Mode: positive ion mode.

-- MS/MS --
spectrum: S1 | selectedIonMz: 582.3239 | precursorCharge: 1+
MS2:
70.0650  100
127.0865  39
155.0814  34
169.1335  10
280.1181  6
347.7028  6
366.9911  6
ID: Ion C26H44N7O8+, likely [M+H]+ of C26H43N7O8; structure open. This scan alone may not settle the call. Confidence 0.88. Retention time: 388 s. Collision energy 50.
Chance of each structure for C26H43N7O8 [M+H]+: CC(C)C(NC(=O)C1CCCN1C(=O)CN)C(=O)NCC(=O)N1CCCC1C(=O)NC(C(=O)NCC(=O)O)C(C)C (in silico): 0.15; other: 0.85

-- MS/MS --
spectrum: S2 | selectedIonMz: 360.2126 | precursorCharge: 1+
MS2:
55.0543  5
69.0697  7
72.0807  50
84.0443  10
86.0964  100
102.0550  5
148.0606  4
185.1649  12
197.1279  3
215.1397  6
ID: Assigned ions: 185.1649 C10H21N2O+, 86.0964 C5H12N+, 84.0443 C4H6NO+, 72.0807 C4H10N+. [M+H]+ of C16H29N3O6; a weak lead is Ile-Val-Glu, CCC(C)C(N)C(=O)NC(C(=O)NC(CCC(=O)O)C(=O)O)C(C)C or something close to it. Likely class: Polypeptides. Confidence 0.52. Retention time: 394 s. Collision energy 50.
Chance of each structure for C16H29N3O6 [M+H]+: Ile-Val-Glu, CCC(C)C(N)C(=O)NC(C(=O)NC(CCC(=O)O)C(=O)O)C(C)C: 0.42; Leu-Val-Glu, CC(C)CC(N)C(=O)NC(C(=O)NC(CCC(=O)O)C(=O)O)C(C)C: 0.06; Val-Ile-Glu, CCC(C)C(NC(=O)C(N)C(C)C)C(=O)NC(CCC(=O)O)C(=O)O: 0.04; other: 0.48

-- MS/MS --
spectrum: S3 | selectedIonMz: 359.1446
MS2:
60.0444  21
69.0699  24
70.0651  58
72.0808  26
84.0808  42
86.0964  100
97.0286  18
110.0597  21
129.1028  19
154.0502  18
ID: Fragments: 110.0597 C6H8NO+, 86.0964 C5H12N+, 84.0808 C5H10N+, 72.0808 C4H10N+, 70.0651 C4H8N+, 69.0699 C5H9+. Best ion formula, uncertain: C15H23N2O8+. Confidence 0.58. Retention time: 387 s. Collision energy 50.

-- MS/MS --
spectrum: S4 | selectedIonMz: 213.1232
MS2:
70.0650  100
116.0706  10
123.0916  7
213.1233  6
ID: Peaks explained: 123.0916 C7H11N2+, 116.0706 C5H10NO2+, 70.0650 C4H8N+. [M+H]+ of C10H16N2O3; a weak lead is Pro-Pro, O=C(O)C1CCCN1C(=O)C1CCCN1 or something close to it. Likely class: Carboxylic acids and derivatives. Confidence 0.58. Retention time: 394 s. Collision energy 50.
Chance of each structure for C10H16N2O3 [M+H]+: Pro-Pro, O=C(O)C1CCCN1C(=O)C1CCCN1: 0.58; other: 0.42

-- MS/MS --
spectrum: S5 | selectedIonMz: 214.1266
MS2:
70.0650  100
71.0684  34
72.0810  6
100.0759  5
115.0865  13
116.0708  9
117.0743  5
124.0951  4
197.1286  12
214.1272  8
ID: [M+H]+ of C10H16N2O3; a weak lead is Pro-Pro, O=C(O)C1CCCN1C(=O)C1CCCN1 or something close to it. Likely class: Carboxylic acids and derivatives. The selected precursor is its M+1 isotope peak. Confidence 0.53. Retention time: 394 s. Collision energy 50.

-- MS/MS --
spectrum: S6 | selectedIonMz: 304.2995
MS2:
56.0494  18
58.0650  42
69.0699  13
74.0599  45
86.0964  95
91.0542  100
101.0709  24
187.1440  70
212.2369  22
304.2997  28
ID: [M]+ of C21H38N; probably Benzododecinium, CCCCCCCCCCCC[N+](C)(C)Cc1ccccc1 or a near isomer. Likely class: Benzene and substituted derivatives. Confidence 0.74. The spectrum may be mixed. Retention time: 393 s. Collision energy 50.
Chance of each structure for C21H38N [M]+: Benzododecinium, CCCCCCCCCCCC[N+](C)(C)Cc1ccccc1: 0.74; other: 0.26

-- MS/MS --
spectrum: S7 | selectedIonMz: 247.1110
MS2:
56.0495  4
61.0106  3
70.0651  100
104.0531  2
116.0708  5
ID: Main product ions: 116.0708 C5H10NO2+, 70.0651 C4H8N+. [M+H]+ of C10H18N2O3S; probably Methionylproline, CSCCC(N)C(=O)N1CCCC1C(=O)O or a near isomer. Likely class: Carboxylic acids and derivatives. Confidence 0.73. Retention time: 388 s. Collision energy 50.
Chance of each structure for C10H18N2O3S [M+H]+: Methionylproline, CSCCC(N)C(=O)N1CCCC1C(=O)O: 0.73; Prolyl-Methionine, CSCCC(NC(=O)C1CCCN1)C(=O)O: 0.04; other: 0.23

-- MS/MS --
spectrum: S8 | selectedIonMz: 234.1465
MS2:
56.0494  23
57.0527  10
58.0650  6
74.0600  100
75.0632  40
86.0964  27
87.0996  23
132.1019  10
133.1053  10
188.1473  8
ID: Small ions: 132.1019 C6H14NO2+, 86.0964 C5H12N+, 74.0600 C3H8NO+, 58.0650 C3H8N+, 56.0494 C3H6N+. No confident formula. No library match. The spectrum may be mixed. Retention time: 389 s. Collision energy 50.

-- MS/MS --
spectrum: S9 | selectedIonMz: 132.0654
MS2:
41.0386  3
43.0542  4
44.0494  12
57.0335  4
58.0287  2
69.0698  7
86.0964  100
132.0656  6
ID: Fragment formulas: 57.0335 C3H5O+, 44.0494 C2H6N+, 43.0542 C3H7+. Ion formula C5H10NO3+; adduct and structure open. Much of the strong signal is not assigned to this ion. The spectrum may be mixed. Retention time: 396 s. Collision energy 50.

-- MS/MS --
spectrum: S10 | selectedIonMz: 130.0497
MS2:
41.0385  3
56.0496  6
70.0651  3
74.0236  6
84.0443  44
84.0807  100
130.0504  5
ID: Precursor loses CH2O2 to 84.0443. Assigned ions: 84.0443 C4H6NO+, 74.0236 C2H4NO2+, 56.0496 C3H6N+. Ion formula C5H8NO3+; adduct and structure open. Much of the strong signal is not assigned to this ion. The spectrum may be mixed. Retention time: 391 s. Collision energy 50.

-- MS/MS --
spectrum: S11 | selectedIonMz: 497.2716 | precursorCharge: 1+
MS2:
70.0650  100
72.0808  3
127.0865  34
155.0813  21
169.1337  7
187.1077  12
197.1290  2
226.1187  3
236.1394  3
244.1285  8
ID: Fragment formulas: 127.0865 C6H11N2O+, 70.0650 C4H8N+. [M+H]+ of C22H36N6O7; a weak lead is CC(NC(=O)C1CCCN1C(=O)CNC(=O)C(NC(=O)C1CCCN1C(=O)CN)C(C)C)C(=O)O or something close to it. Likely class: Polypeptides. Confidence 0.55. Retention time: 396 s. Collision energy 50.
Chance of each structure for C22H36N6O7 [M+H]+: CC(NC(=O)C1CCCN1C(=O)CNC(=O)C(NC(=O)C1CCCN1C(=O)CN)C(C)C)C(=O)O: 0.55; other: 0.45

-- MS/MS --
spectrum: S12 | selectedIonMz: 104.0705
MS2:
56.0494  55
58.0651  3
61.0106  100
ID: Ion C4H10NO2+, likely [M+H]+ of C4H9NO2; structure open. Much of the strong signal is not assigned to this ion. The spectrum may be mixed. Retention time: 391 s. Collision energy 50.

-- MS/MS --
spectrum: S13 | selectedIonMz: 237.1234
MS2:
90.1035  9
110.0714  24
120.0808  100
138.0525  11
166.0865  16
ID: Main product ions: 166.0865 C9H12NO2+, 120.0808 C8H10N+. [M+H]+ of C12H16N2O3; probably Ala-phe, CC(N)C(=O)NC(Cc1ccccc1)C(=O)O or a near isomer. Likely class: Carboxylic acids and derivatives. Confidence 0.72. Retention time: 393 s. Collision energy 50.
Chance of each structure for C12H16N2O3 [M+H]+: Ala-phe, CC(N)C(=O)NC(Cc1ccccc1)C(=O)O: 0.42; other: 0.58

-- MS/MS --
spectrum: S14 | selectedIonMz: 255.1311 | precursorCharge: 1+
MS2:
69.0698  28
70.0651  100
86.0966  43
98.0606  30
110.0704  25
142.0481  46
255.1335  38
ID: Ion C10H20N2NaO4+, likely [M+Na]+ of C10H20N2O4; structure open. Likely class: Carboxylic acids and derivatives. This scan alone may not settle the call. Confidence 0.93. Retention time: 393 s. Collision energy 50.

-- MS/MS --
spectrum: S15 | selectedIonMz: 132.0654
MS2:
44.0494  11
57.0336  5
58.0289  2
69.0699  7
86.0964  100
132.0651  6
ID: Fragments: 57.0336 C3H5O+, 44.0494 C2H6N+. Ion formula C5H10NO3+; adduct and structure open. Much of the strong signal is not assigned to this ion. The spectrum may be mixed. Retention time: 390 s. Collision energy 50.

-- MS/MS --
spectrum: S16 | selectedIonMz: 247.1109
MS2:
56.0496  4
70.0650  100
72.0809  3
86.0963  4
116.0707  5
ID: Peaks explained: 116.0707 C5H10NO2+, 70.0650 C4H8N+. [M+H]+ of C10H18N2O3S; probably Methionylproline, CSCCC(N)C(=O)N1CCCC1C(=O)O or a near isomer. Likely class: Carboxylic acids and derivatives. Confidence 0.73. Retention time: 393 s. Collision energy 50.
Chance of each structure for C10H18N2O3S [M+H]+: Methionylproline, CSCCC(N)C(=O)N1CCCC1C(=O)O: 0.73; Prolyl-Methionine, CSCCC(NC(=O)C1CCCN1)C(=O)O: 0.04; other: 0.23

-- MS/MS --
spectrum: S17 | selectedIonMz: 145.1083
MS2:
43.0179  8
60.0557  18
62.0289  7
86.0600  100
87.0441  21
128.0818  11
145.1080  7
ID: Precursor loses NH3 to 128.0818. Peaks explained: 128.0818 C5H10N3O+, 86.0600 C4H8NO+, 43.0179 C2H3O+. [M+H]+ of C5H12N4O, probably 4-guanidinobutanamide, NC(=O)CCCN=C(N)N. Confidence 0.80. Retention time: 387 s. Collision energy 50.
Chance of each structure for C5H12N4O [M+H]+: 4-guanidinobutanamide, NC(=O)CCCN=C(N)N: 0.80; other: 0.20

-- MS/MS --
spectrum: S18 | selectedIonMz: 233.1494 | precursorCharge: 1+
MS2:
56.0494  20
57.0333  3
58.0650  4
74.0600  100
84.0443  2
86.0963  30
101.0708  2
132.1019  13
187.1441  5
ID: Main product ions: 86.0963 C5H12N+, 74.0600 C3H8NO+. Ion C10H21N2O4+, likely [M+H]+ of C10H20N2O4; structure open. Likely class: Carboxylic acids and derivatives. Confidence 0.99. Retention time: 388 s. Collision energy 50.
Chance of each structure for C10H20N2O4 [M+H]+: Threonylleucine, CC(C)CC(NC(=O)C(N)C(C)O)C(=O)O: 0.30; Thr-Ile, CCC(C)C(NC(=O)C(N)C(C)O)C(=O)O: 0.10; other: 0.60

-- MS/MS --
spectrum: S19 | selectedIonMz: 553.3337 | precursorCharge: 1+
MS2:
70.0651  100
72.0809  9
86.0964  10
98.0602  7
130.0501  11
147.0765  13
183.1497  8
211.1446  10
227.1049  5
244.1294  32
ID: Peaks explained: 244.1294 C10H18N3O4+, 70.0651 C4H8N+. [M+H]+ of C26H44N6O7; a weak lead is CC(C)CC(N)C(=O)N1CCCC1C(=O)NC(C(=O)N1CCCC1C(=O)NC(CCC(N)=O)C(=O)O)C(C)C or something close to it. Confidence 0.53. Retention time: 390 s. Collision energy 50.
Chance of each structure for C26H44N6O7 [M+H]+: CC(C)CC(N)C(=O)N1CCCC1C(=O)NC(C(=O)N1CCCC1C(=O)NC(CCC(N)=O)C(=O)O)C(C)C: 0.53; other: 0.47

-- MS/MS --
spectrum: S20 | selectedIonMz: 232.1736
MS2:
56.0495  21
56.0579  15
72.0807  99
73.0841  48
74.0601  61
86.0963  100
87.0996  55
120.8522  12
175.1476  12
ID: [M+H]+ of C11H22N2O3; a weak lead is ValylIsoleucine, CCC(C)C(NC(=O)C(N)C(C)C)C(=O)O or something close to it. Likely class: Carboxylic acids and derivatives. The selected precursor is its M+1 isotope peak. Confidence 0.51. Retention time: 394 s. Collision energy 50.

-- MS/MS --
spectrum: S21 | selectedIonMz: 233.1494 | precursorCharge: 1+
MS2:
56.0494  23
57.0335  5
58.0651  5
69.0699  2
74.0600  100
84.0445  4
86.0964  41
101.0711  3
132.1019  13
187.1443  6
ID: Fragment formulas: 86.0964 C5H12N+, 74.0600 C3H8NO+, 56.0494 C3H6N+. Ion C10H21N2O4+, likely [M+H]+ of C10H20N2O4; structure open. Likely class: Carboxylic acids and derivatives. Confidence 0.99. Retention time: 392 s. Collision energy 50.
Chance of each structure for C10H20N2O4 [M+H]+: Threonylleucine, CC(C)CC(NC(=O)C(N)C(C)O)C(=O)O: 0.30; Thr-Ile, CCC(C)C(NC(=O)C(N)C(C)O)C(=O)O: 0.10; other: 0.60

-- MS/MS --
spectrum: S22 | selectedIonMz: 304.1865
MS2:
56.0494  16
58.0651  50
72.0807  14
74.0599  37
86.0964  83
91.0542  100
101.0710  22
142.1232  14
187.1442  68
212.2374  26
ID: Peaks explained: 187.1442 C9H19N2O2+, 91.0542 C7H7+, 86.0964 C5H12N+. [M+H]+ of C13H25N3O5; a weak lead is Thr-Ile-Ala, CCC(C)C(NC(=O)C(N)C(C)O)C(=O)NC(C)C(=O)O or something close to it. Confidence 0.61. Retention time: 392 s. Collision energy 50.
Chance of each structure for C13H25N3O5 [M+H]+: Thr-Ile-Ala, CCC(C)C(NC(=O)C(N)C(C)O)C(=O)NC(C)C(=O)O: 0.61; Thr-Leu-Ala, CC(C)CC(NC(=O)C(N)C(C)O)C(=O)NC(C)C(=O)O: 0.04; Thr-Ala-Ile, CCC(C)C(NC(=O)C(C)NC(=O)C(N)C(C)O)C(=O)O: 0.03; other: 0.32

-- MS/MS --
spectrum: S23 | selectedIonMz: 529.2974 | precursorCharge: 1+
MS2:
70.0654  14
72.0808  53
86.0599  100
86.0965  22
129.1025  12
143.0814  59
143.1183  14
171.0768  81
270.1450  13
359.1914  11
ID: Fragments: 171.0768 C7H11N2O3+, 86.0599 C4H8NO+. Ion C23H41N6O8+, likely [M+H]+ of C23H40N6O8; structure open. Likely class: Carboxylic acids and derivatives. Confidence 0.88. Retention time: 394 s. Collision energy 50.

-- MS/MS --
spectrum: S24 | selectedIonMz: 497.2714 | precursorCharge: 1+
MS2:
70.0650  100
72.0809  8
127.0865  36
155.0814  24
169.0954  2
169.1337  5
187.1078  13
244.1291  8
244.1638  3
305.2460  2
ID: Peaks explained: 187.1078 C8H15N2O3+, 155.0814 C7H11N2O2+, 127.0865 C6H11N2O+, 70.0650 C4H8N+. [M+H]+ of C22H36N6O7; a weak lead is CC(NC(=O)C1CCCN1C(=O)CNC(=O)C(NC(=O)C1CCCN1C(=O)CN)C(C)C)C(=O)O or something close to it. Likely class: Polypeptides. Confidence 0.55. Retention time: 391 s. Collision energy 50.
Chance of each structure for C22H36N6O7 [M+H]+: CC(NC(=O)C1CCCN1C(=O)CNC(=O)C(NC(=O)C1CCCN1C(=O)CN)C(C)C)C(=O)O: 0.55; other: 0.45

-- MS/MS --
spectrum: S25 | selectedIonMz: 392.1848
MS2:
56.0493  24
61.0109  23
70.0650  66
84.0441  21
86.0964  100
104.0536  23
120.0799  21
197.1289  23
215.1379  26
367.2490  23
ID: Fragment formulas: 197.1289 C10H17N2O2+, 104.0536 C4H10NS+, 86.0964 C5H12N+, 70.0650 C4H8N+, 61.0109 C2H5S+, 56.0493 C3H6N+. [M+H]+ of C16H29N3O6S; a weak lead is Glu-Leu-Met, CSCCC(NC(=O)C(CC(C)C)NC(=O)C(N)CCC(=O)O)C(=O)O or something close to it. Confidence 0.51. Retention time: 394 s. Collision energy 50.

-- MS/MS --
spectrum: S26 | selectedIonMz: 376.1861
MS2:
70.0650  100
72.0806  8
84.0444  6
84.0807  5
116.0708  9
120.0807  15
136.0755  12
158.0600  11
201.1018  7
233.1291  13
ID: Fragment formulas: 233.1291 C13H17N2O2+, 158.0600 C10H8NO+, 136.0755 C8H10NO+, 120.0807 C8H10N+, 116.0708 C5H10NO2+, 70.0650 C4H8N+. [M+H]+ of C19H25N3O5; a weak lead is Pro-Tyr-Pro, O=C(NC(Cc1ccc(O)cc1)C(=O)N1CCCC1C(=O)O)C1CCCN1 or something close to it. Confidence 0.51. Retention time: 389 s. Collision energy 50.
Chance of each structure for C19H25N3O5 [M+H]+: Pro-Tyr-Pro, O=C(NC(Cc1ccc(O)cc1)C(=O)N1CCCC1C(=O)O)C1CCCN1: 0.24; other: 0.76

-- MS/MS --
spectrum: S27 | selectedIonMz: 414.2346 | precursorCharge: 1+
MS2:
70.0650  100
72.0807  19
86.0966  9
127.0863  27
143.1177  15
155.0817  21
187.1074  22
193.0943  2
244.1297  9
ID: Main product ions: 187.1074 C8H15N2O3+, 155.0817 C7H11N2O2+, 143.1177 C7H15N2O+, 127.0863 C6H11N2O+, 72.0807 C4H10N+, 70.0650 C4H8N+. [M+H]+ of C18H31N5O6; a weak lead is CC(N)C(=O)NC(C(=O)NCC(=O)N1CCCC1C(=O)NC(C)C(=O)O)C(C)C or something close to it. Likely class: Polypeptides. Confidence 0.51. Retention time: 392 s. Collision energy 50.
Chance of each structure for C18H31N5O6 [M+H]+: CC(N)C(=O)NC(C(=O)NCC(=O)N1CCCC1C(=O)NC(C)C(=O)O)C(C)C: 0.39; CC(NC(=O)C1CCCN1C(=O)CNC(=O)C(C)NC(=O)C(N)C(C)C)C(=O)O (in silico): 0.03; other: 0.58

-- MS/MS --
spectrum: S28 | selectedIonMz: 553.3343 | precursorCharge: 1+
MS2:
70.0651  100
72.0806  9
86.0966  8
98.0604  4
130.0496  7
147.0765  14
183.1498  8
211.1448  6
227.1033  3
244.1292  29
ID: Fragment formulas: 244.1292 C10H18N3O4+, 183.1498 C10H19N2O+, 147.0765 C5H11N2O3+, 86.0966 C5H12N+, 72.0806 C4H10N+, 70.0651 C4H8N+. [M+H]+ of C26H44N6O7; a weak lead is CC(C)CC(N)C(=O)N1CCCC1C(=O)NC(C(=O)N1CCCC1C(=O)NC(CCC(N)=O)C(=O)O)C(C)C or something close to it. Confidence 0.53. Retention time: 396 s. Collision energy 50.
Chance of each structure for C26H44N6O7 [M+H]+: CC(C)CC(N)C(=O)N1CCCC1C(=O)NC(C(=O)N1CCCC1C(=O)NC(CCC(N)=O)C(=O)O)C(C)C: 0.53; other: 0.47

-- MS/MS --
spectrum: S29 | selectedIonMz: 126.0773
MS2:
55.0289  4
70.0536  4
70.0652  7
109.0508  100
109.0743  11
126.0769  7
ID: Precursor loses NH3 to 109.0508. Ion C4H8N5+, likely [M+H]+ of C4H7N5; structure open. Likely class: Azoles. Confidence 0.86. Retention time: 389 s. Collision energy 50.
Chance of each structure for C4H7N5 [M+H]+: 4-amino-1H-imidazole-5-carboximidamide, N=C(N)c1[nH]cnc1N: 0.45; other: 0.55

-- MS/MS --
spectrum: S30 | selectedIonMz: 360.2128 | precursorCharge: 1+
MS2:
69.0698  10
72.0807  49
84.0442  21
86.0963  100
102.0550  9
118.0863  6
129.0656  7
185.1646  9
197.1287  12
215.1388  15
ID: Main product ions: 86.0963 C5H12N+, 84.0442 C4H6NO+, 72.0807 C4H10N+. [M+H]+ of C16H29N3O6; a weak lead is Ile-Val-Glu, CCC(C)C(N)C(=O)NC(C(=O)NC(CCC(=O)O)C(=O)O)C(C)C or something close to it. Likely class: Polypeptides. Confidence 0.52. Retention time: 390 s. Collision energy 50.
Chance of each structure for C16H29N3O6 [M+H]+: Ile-Val-Glu, CCC(C)C(N)C(=O)NC(C(=O)NC(CCC(=O)O)C(=O)O)C(C)C: 0.41; Leu-Val-Glu, CC(C)CC(N)C(=O)NC(C(=O)NC(CCC(=O)O)C(=O)O)C(C)C: 0.06; Val-Ile-Glu, CCC(C)C(NC(=O)C(N)C(C)C)C(=O)NC(CCC(=O)O)C(=O)O: 0.04; other: 0.49

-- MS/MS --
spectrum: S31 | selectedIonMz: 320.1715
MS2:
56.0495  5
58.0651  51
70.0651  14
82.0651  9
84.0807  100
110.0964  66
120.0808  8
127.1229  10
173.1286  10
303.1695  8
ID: Ion C15H22N5O3+, likely [M+H]+ of C15H21N5O3; structure open. This scan alone may not settle the call. Confidence 0.92. The spectrum may be mixed. Retention time: 388 s. Collision energy 50.
Chance of each structure for C15H21N5O3 [M+H]+: N=C(N)NCCCC1NC(=O)C(Cc2ccc(O)cc2)NC1=O: 0.39; other: 0.61

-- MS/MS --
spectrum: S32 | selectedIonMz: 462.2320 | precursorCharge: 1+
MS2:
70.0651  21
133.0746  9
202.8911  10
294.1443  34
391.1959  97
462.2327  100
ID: Main product ions: 391.1959 C17H28N4NaO5+, 294.1443 C14H20N3O4+, 70.0651 C4H8N+. Ion C20H33N5NaO6+, likely [M+Na]+ of C20H33N5O6; structure open. Likely class: Polypeptides. Confidence 0.79. Retention time: 392 s. Collision energy 50.

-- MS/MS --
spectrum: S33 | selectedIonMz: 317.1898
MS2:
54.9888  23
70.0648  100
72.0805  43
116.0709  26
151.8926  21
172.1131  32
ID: Ion C14H26N3O5+, likely [M+H]+ of C14H25N3O5; structure open. The selected precursor is its M+1 isotope peak. Confidence 0.73. Retention time: 395 s. Collision energy 50.

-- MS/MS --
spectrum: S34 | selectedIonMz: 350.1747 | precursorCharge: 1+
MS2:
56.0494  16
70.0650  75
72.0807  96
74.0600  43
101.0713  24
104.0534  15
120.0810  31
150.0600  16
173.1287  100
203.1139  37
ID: Peaks explained: 173.1287 C8H17N2O2+, 74.0600 C3H8NO+, 72.0807 C4H10N+, 70.0650 C4H8N+. [M+H]+ of C14H27N3O5S; a weak lead is Thr-Val-Met, CSCCC(NC(=O)C(NC(=O)C(N)C(C)O)C(C)C)C(=O)O or something close to it. Likely class: Carboxylic acids and derivatives. Confidence 0.63. Retention time: 389 s. Collision energy 50.
Chance of each structure for C14H27N3O5S [M+H]+: Thr-Val-Met, CSCCC(NC(=O)C(NC(=O)C(N)C(C)O)C(C)C)C(=O)O: 0.63; Val-Thr-Met, CSCCC(NC(=O)C(NC(=O)C(N)C(C)C)C(C)O)C(=O)O: 0.05; other: 0.32

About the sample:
Mass spectrometer: Thermo Orbitrap Exploris 240
Run type: pooled QC
Sample: material: Bacterial cells
Study: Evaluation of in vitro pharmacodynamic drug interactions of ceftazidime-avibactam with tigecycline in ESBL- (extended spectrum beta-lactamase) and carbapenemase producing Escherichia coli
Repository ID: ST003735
